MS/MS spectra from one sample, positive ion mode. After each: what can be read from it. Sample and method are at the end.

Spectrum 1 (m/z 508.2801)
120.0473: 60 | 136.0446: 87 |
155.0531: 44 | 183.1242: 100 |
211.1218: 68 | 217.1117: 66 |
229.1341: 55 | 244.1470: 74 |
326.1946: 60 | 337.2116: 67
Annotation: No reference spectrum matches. No confident formula. Eluted at 180 s.

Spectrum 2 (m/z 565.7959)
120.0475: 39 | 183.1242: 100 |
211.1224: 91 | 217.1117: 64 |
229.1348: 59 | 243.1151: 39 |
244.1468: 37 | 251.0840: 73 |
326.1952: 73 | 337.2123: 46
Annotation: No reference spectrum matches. No confident formula. Eluted at 182 s.

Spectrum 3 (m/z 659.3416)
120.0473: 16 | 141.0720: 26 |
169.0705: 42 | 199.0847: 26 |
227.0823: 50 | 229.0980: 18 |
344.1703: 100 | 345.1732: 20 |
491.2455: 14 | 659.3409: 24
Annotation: Best ion formula, uncertain: C32H47N6O9+. This spectrum alone may not be enough to confirm it. Eluted at 178 s.
Possible structures for C32H46N6O9 [M+H]+ (probability): CC(N)C(=O)N1CCCC1C(=O)NC(Cc1ccccc1)C(=O)N1CCCC1C(=O)NC(CCC(=O)O)C(=O)NC(C(=O)O)C(C)C (in silico) (15%); not listed (85%)
Annotated peaks: 169.0705 C5H13O6+; 227.0823 C13H11N2O2+; 229.0980 C13H13N2O2+; 491.2455 C19H35N6O9+; 659.3409 C32H47N6O9+ precursor

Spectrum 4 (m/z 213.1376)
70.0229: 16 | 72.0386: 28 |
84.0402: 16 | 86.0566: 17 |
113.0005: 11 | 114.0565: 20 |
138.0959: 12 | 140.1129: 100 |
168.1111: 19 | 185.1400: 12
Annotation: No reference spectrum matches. No confident formula. Eluted at 178 s.

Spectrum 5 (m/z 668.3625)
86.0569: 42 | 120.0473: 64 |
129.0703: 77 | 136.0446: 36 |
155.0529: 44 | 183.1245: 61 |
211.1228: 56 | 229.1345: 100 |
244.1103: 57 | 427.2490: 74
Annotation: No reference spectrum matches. No confident formula. Eluted at 176 s.

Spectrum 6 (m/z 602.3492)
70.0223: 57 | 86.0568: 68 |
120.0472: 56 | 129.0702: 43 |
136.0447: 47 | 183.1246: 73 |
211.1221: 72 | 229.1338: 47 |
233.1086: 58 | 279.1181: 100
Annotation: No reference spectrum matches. No confident formula. Eluted at 185 s.

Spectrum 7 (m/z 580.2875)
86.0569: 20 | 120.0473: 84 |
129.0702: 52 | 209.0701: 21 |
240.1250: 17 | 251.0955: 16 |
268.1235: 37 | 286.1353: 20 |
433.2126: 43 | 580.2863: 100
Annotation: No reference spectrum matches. No confident formula. Eluted at 180 s.

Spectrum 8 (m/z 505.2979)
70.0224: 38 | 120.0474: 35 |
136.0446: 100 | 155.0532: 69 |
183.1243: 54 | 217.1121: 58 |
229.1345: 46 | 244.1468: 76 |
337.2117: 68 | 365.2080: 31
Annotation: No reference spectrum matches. No confident formula. Eluted at 177 s.

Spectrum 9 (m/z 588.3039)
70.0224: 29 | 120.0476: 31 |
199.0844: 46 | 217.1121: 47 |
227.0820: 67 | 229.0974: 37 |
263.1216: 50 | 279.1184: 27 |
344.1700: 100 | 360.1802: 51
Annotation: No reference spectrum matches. No confident formula. Eluted at 174 s.

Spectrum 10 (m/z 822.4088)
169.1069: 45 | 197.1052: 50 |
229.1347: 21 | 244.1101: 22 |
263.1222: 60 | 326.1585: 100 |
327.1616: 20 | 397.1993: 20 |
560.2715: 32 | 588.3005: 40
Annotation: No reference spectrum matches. No confident formula. Eluted at 183 s.

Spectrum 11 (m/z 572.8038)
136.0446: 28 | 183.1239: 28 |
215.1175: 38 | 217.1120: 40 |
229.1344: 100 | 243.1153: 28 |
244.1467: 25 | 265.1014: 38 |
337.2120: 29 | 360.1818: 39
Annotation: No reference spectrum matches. No confident formula. Eluted at 180 s.

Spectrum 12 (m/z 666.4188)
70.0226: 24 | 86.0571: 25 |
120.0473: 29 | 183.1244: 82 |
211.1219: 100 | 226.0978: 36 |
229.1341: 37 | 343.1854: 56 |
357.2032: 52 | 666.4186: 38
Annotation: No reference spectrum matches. No confident formula. Eluted at 185 s.

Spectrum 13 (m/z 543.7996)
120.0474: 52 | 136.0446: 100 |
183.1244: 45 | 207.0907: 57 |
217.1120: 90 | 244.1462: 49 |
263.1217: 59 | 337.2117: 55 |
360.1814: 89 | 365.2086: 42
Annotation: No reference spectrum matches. No confident formula. Eluted at 179 s.

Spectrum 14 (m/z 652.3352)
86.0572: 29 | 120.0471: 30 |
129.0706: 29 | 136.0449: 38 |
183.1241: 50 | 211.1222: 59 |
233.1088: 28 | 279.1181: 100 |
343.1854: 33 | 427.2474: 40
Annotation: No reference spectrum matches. No confident formula. Eluted at 174 s.

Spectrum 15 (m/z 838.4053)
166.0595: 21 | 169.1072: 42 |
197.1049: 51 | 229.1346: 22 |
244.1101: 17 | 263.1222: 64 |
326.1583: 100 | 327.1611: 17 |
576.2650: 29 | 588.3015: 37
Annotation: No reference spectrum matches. No confident formula. Eluted at 182 s.

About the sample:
Organism: Paenibacillus
Instrument: impact HD
Medium: Nutrient Broth
Time: 96 h
Material: bacterial culture extract
Dataset: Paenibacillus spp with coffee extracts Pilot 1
Tags: Paenibacillus, Coffee
